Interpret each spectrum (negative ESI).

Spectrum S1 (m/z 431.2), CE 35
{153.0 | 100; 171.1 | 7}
Tentative composition C21H36O7P-. A better scan would help confirm this. Retention time: 47.8 min.

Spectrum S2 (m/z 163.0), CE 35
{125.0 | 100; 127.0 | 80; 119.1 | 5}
Likely inorganic or metal-containing ion. A better scan would help confirm this. (p = 0.78). Retention time: 47.8 min.

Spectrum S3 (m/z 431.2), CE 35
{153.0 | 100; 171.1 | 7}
Tentative composition C21H36O7P-. A better scan would help confirm this. Retention time: 47.8 min.

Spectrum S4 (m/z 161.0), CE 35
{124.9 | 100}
Tentative composition C6H3Cl2O-. Possibly formed in the source. Retention time: 47.9 min.

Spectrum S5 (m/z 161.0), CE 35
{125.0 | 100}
Tentative composition C6H3Cl2O-. Possibly formed in the source. Retention time: 47.8 min.

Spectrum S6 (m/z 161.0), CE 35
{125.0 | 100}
Tentative composition C6H3Cl2O-. Possibly formed in the source. Retention time: 47.7 min.

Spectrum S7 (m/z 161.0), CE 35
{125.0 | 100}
Tentative composition C6H3Cl2O-. Possibly formed in the source. Retention time: 47.8 min.

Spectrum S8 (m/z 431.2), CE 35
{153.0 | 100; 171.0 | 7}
Tentative composition C21H36O7P-. A better scan would help confirm this. Retention time: 47.9 min.

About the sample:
Listed for the study as a whole: Jatropha curcas, blank sample
MS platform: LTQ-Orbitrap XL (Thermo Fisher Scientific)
This injection: isolate: KDRI2022_SE15_JC0001; tissue: fruit; organism: Jatropha curcas
Project: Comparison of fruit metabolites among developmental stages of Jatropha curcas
